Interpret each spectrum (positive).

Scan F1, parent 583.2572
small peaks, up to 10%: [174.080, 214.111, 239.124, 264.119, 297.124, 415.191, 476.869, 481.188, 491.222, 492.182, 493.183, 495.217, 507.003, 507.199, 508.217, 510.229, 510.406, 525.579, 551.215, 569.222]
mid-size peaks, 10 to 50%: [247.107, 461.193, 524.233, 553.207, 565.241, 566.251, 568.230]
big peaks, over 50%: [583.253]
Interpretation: C33H35N4O6+; most likely C33H34N4O6 as [M+H]+. No structure assigned. A better scan would help confirm this. Estimated probability 0.84. RT = 476 s.
Candidates for C33H34N4O6 [M+H]+, with the chance of each: C=CC1=C(C)C(=Cc2[nH]c(C=C3NC(=O)C(CCC(=O)O)=C3C)c(C)c2C=C)N=C1C=C1NC(=O)C(CCC(=O)O)=C1C 12%; C=CC1=C(C)C(=O)NC1=CC1=NC2=Cc3c(C)c(CCC(=O)O)c(C=C4NC(=O)C(C)=C4CCC(=O)O)n3CCC2=C1C 8%; C=Cc1c(C)c2n(c1=CC1=NC(=O)C(CCC(=O)O)=C1C)CCc1c([nH]c(C=C3NC(=O)C(CCC(=O)O)=C3C)c1C)C=2 6%; C=CC1=C(C=c2[nH]c(=CC3=NC(=CC4=NC(=O)C(C)=C4CCC(=O)O)C(CCC(=O)O)=C3C)c(C=C)c2C)NC(=O)C1C 3%; something else 71%
Annotated peaks: 239.124 C8H19N2O6+; 247.107 C13H15N2O3+; 481.188 C28H25N4O4+; 492.182 C31H26NO5+ loss of C2H9N3O; 493.183 C29H25N4O4+ loss of C4H10O2; 507.199 C30H27N4O4+ loss of C3H8O2; 508.217 C31H30N3O4+ loss of C2H5NO2; 510.229 C32H32NO5+ loss of CH3N3O; 553.207 C31H29N4O6+ loss of C2H6; 565.241 C33H33N4O5+ loss of H2O; 583.253 precursor

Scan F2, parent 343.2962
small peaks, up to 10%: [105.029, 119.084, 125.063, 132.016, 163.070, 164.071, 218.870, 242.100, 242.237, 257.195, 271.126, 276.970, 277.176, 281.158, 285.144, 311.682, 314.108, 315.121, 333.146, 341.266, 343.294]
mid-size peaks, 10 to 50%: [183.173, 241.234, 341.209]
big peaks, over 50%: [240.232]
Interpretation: Tentative composition C19H39N2O3+. Estimated probability 0.90. RT = 419 s.
Annotated peaks: 105.029 C2H5N2O3+; 119.084 C9H11+; 183.173 C12H23O+; 240.232 C15H30NO+; 343.294 precursor

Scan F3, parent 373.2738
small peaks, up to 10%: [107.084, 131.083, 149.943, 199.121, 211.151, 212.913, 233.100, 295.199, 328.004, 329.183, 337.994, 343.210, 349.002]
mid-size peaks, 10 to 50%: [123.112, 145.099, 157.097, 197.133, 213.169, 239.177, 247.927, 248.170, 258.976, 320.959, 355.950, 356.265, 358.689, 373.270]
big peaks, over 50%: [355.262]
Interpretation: Tentative composition C24H37O3+. RT = 424 s

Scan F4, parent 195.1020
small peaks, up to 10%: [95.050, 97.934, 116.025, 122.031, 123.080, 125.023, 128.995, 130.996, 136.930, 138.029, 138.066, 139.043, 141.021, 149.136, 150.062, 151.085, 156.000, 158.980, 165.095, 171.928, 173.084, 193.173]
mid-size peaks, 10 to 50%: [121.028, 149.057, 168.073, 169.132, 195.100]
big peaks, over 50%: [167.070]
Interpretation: C11H15O3+; most likely C11H14O3 as [M+H]+. No structure assigned. Estimated probability 0.89. RT = 473 s.
Annotated peaks: 95.050 C6H7O+; 121.028 C7H5O2+ loss of C4H10O; 123.080 C8H11O+ loss of C3H4O2; 125.023 C6H5O3+ loss of C5H10; 167.070 C9H11O3+ loss of C2H4; 195.100 precursor

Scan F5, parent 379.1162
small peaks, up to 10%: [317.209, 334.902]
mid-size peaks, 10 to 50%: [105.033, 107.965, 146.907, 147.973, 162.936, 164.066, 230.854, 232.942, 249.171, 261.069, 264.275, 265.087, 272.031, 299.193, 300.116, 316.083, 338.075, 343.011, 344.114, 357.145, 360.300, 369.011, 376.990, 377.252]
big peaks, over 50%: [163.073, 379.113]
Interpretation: Tentative composition C20H20NaO6+. RT = 567 s

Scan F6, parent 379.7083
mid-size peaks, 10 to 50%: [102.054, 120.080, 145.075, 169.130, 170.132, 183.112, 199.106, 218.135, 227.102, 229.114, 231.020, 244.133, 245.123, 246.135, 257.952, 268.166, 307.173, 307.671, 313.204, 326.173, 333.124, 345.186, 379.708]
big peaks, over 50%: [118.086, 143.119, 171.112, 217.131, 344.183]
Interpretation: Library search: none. No confident formula. Low-mass fragments fit 118.086 C5H12NO2+, 102.054 C4H8NO2+. RT = 271 s

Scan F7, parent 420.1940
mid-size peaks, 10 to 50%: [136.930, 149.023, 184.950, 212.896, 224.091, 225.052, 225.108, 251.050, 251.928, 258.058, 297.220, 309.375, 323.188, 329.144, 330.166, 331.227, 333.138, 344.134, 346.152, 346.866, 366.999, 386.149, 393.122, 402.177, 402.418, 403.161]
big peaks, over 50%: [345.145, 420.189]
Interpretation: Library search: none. Ranked ion formulas (unconfirmed): C21H27FN3O5+, score 0.77. If right, neutral C21H26FN3O5, [M+H]+. Under C21H27FN3O5+: main product ions: 403.161 C21H24FN2O5+, 402.177 C21H25FN3O4+, 386.149 C20H21FN3O4+, 330.166 C19H24NO4+, 258.058 C14H9FNO3+, 225.108 C16H14F+. Losses from the precursor: H2O to 402.177. RT = 458 s

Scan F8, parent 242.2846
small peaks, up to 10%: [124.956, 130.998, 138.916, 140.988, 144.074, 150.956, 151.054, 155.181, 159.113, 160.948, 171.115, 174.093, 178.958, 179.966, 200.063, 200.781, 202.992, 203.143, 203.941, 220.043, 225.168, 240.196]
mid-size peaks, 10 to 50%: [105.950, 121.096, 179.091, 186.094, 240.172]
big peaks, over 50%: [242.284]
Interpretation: Tentative composition C16H36N+. RT = 552 s

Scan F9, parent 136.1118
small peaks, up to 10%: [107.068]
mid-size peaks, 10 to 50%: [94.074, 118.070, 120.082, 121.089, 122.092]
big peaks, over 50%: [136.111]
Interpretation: Composition C9H14N+; not identified further. RT = 502 s

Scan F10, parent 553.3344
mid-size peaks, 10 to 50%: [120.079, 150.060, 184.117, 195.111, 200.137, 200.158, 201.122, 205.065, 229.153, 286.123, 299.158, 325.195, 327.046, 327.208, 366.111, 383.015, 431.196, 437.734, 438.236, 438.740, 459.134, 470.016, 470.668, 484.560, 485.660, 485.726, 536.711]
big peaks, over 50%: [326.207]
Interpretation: Tentative composition C26H45N6O7+. This spectrum alone may not be enough to confirm it. Estimated probability 0.56. RT = 261 s.
Candidates for C26H44N6O7 [M+H]+, with the chance of each: CC(C)CC(N)C(=O)N1CCCC1C(=O)NC(C(=O)N1CCCC1C(=O)NC(CCC(N)=O)C(=O)O)C(C)C 23%; CCC(C)C(N)C(=O)N1CCCC1C(=O)NC(C(=O)N1CCCC1C(=O)NC(CCC(N)=O)C(=O)O)C(C)C (in silico) 4%; something else 73%
Annotated peaks: 120.079 C8H10N+; 184.117 C7H14N5O+; 201.122 C9H17N2O3+; 205.065 C15H9O+; 229.153 C11H21N2O3+; 286.123 C20H16NO+

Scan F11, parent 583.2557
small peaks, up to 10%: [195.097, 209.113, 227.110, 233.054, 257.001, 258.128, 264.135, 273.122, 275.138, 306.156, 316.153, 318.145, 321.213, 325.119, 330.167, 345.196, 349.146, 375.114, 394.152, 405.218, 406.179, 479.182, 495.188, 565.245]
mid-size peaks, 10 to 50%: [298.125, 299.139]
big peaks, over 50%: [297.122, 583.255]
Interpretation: Tentative composition C33H35N4O6+. Estimated probability 0.60. RT = 422 s.
Annotated peaks: 195.097 C6H15N2O5+; 209.113 C7H17N2O5+; 233.054 C11H9N2O4+; 258.128 C19H16N+; 275.138 C15H19N2O3+; 297.122 C17H17N2O3+; 316.153 C18H22NO4+; 345.196 C23H25N2O+; 394.152 C25H20N3O2+; 495.188 C30H27N2O5+ loss of C3H8N2O; 565.245 C33H33N4O5+ loss of H2O; 583.255 precursor

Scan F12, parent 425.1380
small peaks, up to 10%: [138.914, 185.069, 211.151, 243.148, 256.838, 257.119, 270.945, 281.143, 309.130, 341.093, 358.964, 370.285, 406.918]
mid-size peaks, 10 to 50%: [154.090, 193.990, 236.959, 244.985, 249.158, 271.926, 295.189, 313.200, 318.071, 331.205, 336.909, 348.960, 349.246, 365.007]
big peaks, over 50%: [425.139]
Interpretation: Tentative composition C22H26KO6+. Another ion of the same compound would help confirm this. Some main peaks are unassigned, so the spectrum may be mixed. RT = 434 s

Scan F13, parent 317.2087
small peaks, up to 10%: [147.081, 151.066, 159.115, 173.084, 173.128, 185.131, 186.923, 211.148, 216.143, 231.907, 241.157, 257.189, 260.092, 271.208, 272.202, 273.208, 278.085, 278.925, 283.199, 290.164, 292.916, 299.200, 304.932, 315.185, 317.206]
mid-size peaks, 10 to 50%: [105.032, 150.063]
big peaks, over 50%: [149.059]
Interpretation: Tentative composition C20H29O3+. A better scan would help confirm this. Estimated probability 0.74. RT = 506 s.
Annotated peaks: 105.032 C7H5O+; 147.081 C10H11O+; 149.059 C9H9O2+; 159.115 C12H15+; 185.131 C14H17+; 211.148 C16H19+; 241.157 C17H21O+ loss of C3H8O2; 257.189 C18H25O+ loss of C2H4O2; 271.208 C19H27O+ loss of CH2O2; 299.200 C20H27O2+ loss of H2O

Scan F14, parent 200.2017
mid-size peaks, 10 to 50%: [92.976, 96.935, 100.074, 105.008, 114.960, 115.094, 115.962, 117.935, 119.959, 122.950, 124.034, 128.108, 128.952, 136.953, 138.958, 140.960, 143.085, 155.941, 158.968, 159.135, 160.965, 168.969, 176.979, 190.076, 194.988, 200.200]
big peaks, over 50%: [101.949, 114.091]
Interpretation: Tentative composition C12H26NO+. Some main peaks are unassigned, so the spectrum may be mixed. RT = 463 s

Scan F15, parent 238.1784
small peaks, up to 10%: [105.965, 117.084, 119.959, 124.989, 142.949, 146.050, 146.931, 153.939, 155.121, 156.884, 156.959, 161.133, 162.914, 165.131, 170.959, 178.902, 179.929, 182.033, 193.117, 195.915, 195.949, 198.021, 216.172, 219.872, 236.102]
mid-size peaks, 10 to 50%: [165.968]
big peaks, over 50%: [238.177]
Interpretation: Tentative composition C12H25NNaO2+. Another ion of the same compound would help confirm this. RT = 333 s

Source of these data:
Organism or sample type: Streptococcus vestibularis
Instrument: maXis
Material: biofilm extract
Data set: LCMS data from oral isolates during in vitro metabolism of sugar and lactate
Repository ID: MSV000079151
